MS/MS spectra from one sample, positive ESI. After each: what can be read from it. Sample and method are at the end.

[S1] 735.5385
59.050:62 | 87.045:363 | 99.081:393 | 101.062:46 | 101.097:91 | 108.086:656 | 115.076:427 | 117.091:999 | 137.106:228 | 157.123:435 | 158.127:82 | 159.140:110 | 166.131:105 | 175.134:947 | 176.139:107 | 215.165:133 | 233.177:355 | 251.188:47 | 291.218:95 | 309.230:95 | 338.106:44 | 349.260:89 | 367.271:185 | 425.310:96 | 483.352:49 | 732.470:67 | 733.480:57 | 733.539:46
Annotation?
Small ions: 159.140 C9H19O2+, 87.045 C4H7O2+, 59.050 C3H7O+. tR 9.4 min.

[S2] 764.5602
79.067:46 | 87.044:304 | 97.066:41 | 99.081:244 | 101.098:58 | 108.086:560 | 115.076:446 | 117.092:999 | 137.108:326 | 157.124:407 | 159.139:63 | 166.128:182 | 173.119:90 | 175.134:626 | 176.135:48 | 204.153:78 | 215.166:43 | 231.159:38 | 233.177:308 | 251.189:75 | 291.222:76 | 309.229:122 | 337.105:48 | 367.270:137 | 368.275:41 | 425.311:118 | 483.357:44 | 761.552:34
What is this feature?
Tentative composition C44H79NO7P+. A better scan would help confirm this. (p = 0.81). tR 9.7 min.
Annotated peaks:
- 483.357: C28H52O4P+
- 425.311: C28H41O3+
- 233.177: C12H25O4+
- 215.166: C12H23O3+
- 175.134: C9H19O3+
- 173.119: C9H17O3+
- 159.139: C9H19O2+
- 157.124: C9H17O2+
- 117.092: C6H13O2+
- 115.076: C6H11O2+
- 101.098: C6H13O+
- 99.081: C6H11O+
- 97.066: C6H9O+
- 87.044: C4H7O2+

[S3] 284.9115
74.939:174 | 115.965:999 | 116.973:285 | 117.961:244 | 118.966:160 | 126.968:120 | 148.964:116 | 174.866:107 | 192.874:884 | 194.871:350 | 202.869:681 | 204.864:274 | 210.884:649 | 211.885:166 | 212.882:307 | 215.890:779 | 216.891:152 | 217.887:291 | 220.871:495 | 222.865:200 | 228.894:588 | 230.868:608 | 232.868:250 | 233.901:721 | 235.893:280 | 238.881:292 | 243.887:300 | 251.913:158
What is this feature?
Likely inorganic or metal-containing ion. (p = 0.80). tR 10.6 min.

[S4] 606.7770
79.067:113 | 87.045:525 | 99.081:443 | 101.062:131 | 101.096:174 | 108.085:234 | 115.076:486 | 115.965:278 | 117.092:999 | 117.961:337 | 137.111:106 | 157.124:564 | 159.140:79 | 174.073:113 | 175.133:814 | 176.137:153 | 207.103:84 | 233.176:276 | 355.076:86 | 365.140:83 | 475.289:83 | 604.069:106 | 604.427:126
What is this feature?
Small ions: 159.140 C9H19O2+, 87.045 C4H7O2+. tR 10.7 min.

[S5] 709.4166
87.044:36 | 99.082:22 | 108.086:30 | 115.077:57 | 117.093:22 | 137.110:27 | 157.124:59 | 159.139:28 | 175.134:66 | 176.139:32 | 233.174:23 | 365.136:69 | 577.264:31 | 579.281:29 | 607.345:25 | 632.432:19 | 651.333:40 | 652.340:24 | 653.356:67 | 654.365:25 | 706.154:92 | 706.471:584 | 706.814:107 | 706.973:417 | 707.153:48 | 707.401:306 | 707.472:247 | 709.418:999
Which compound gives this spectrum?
Neutral losses: C4H8 to 653.356. Small ions: 157.124 C9H17O2+, 115.077 C6H11O2+, 87.044 C4H7O2+. tR 9.3 min.

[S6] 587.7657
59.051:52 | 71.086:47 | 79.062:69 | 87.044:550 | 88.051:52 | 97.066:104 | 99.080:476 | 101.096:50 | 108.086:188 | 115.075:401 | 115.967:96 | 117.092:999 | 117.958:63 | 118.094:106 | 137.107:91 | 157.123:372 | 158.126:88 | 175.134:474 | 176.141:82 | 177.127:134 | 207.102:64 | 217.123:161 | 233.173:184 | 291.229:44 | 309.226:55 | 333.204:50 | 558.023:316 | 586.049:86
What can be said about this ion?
Small ions: 87.044 C4H7O2+, 59.051 C3H7O+. tR 10.5 min.

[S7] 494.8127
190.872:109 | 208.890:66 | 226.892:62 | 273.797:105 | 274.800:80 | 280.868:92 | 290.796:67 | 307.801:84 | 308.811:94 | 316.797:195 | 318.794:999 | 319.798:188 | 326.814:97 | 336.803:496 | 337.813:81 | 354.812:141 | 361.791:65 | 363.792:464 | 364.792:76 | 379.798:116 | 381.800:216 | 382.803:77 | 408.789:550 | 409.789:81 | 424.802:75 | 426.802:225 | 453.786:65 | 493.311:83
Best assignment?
Likely inorganic or metal-containing ion. (p = 0.80). tR 10.4 min.

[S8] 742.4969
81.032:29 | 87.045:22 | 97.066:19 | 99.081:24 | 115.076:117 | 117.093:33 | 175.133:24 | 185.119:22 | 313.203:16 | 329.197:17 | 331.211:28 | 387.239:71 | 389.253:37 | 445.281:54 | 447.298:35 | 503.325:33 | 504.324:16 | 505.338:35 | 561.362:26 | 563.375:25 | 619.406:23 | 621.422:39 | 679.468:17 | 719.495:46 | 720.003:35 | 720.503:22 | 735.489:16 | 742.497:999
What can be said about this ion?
Ranked ion formulas (unconfirmed): C40H73NO9P+ (score 0.11, explains 85%). Small ions: 117.093 C6H13O2+, 87.045 C4H7O2+. tR 9.5 min.

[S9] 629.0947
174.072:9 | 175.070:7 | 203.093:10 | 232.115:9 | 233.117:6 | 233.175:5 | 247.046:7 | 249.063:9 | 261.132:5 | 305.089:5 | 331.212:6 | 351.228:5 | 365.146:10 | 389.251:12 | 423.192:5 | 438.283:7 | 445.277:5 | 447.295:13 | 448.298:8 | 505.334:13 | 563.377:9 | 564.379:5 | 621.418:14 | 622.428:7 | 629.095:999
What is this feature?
Likely siloxane background ion. A better scan would help confirm this. (p = 0.92). tR 10.7 min.

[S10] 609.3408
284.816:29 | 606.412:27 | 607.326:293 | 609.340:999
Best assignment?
Tentative composition C34H50NaO8+. A better scan would help confirm this. tR 10.0 min.

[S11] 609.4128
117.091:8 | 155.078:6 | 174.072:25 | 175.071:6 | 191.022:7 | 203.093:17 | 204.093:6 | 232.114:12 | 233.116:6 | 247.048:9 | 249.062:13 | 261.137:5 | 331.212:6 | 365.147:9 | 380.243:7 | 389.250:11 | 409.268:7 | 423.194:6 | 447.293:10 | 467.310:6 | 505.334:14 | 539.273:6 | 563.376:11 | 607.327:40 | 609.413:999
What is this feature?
Likely siloxane background ion. A better scan would help confirm this. (p = 0.93). tR 10.6 min.

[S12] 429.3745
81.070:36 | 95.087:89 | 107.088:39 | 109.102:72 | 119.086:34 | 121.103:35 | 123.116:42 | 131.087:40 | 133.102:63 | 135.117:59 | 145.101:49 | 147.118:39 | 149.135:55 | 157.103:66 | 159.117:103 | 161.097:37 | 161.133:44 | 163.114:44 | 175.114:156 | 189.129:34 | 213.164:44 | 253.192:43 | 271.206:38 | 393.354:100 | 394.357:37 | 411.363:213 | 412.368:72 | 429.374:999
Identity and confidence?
[M+H]+ of C29H48O2; a weak lead is CCC(CCC(C)C1CCC2C3C(=O)C=C4CC(O)CCC4(C)C3CCC12C)C(C)C or something close to it. (p = 0.51). tR 9.4 min.
Annotated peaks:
- 429.374: C29H49O2+ precursor
- 411.363: C29H47O+
- 393.354: C29H45+
- 271.206: C19H27O+
- 213.164: C16H21+
- 189.129: C13H17O+
- 175.114: C12H15O+
- 161.133: C12H17+
- 161.097: C11H13O+
- 159.117: C12H15+
- 157.103: C12H13+
- 147.118: C11H15+
- 145.101: C11H13+
- 135.117: C10H15+
- 133.102: C10H13+
- 131.087: C10H11+
- 123.116: C9H15+
- 121.103: C9H13+
- 119.086: C9H11+
- 109.102: C8H13+
- 95.087: C7H11+
- 81.070: C6H9+
Candidates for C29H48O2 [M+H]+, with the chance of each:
- CCC(CCC(C)C1CCC2C3C(=O)C=C4CC(O)CCC4(C)C3CCC12C)C(C)C 0.24
- 6alpha-hydroxystigmast-4-en-3-one, CCC(CCC(C)C1CCC2C3CC(O)C4=CC(=O)CCC4(C)C3CCC12C)C(C)C 0.10
- CCC(CCC(C)C1CCC2C3C(C=O)=C4CC(O)CCC4(C)C3CCC12C)C(C)C 0.05
- none of these 0.61

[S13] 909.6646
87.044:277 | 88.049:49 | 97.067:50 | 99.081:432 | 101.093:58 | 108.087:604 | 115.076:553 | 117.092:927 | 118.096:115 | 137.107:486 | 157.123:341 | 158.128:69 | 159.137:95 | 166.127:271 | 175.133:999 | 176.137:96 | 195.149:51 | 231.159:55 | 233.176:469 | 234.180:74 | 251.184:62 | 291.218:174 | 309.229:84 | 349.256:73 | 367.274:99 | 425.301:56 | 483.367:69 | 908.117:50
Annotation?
Small ions: 97.067 C6H9O+, 87.044 C4H7O2+. tR 10.8 min.

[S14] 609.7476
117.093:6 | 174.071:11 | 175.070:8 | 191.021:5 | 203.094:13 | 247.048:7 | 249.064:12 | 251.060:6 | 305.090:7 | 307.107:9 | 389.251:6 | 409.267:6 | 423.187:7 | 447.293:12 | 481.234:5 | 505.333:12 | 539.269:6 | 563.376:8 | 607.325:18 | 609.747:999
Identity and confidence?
Likely siloxane background ion. A better scan would help confirm this. (p = 0.93). tR 10.5 min.

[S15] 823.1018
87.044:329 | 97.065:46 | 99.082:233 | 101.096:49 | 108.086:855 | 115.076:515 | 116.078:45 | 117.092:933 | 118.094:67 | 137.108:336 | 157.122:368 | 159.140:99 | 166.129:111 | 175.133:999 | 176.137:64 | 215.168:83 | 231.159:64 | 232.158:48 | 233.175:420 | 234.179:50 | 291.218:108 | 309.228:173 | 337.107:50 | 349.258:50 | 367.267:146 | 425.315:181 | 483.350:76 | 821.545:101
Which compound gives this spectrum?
Small ions: 159.140 C9H19O2+, 87.044 C4H7O2+. tR 10.0 min.

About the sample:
Source: Homo sapiens
Mass spectrometer: maXis
Preparation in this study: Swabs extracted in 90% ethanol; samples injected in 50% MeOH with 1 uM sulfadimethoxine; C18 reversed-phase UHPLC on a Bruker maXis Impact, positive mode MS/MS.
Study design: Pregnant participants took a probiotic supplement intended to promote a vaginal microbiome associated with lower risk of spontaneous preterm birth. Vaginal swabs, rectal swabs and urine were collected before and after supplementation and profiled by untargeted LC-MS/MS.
Material: rectal swab
Method: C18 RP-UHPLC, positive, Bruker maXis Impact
Treatment: before probiotic supplement
Clinical group: pregnant
Project: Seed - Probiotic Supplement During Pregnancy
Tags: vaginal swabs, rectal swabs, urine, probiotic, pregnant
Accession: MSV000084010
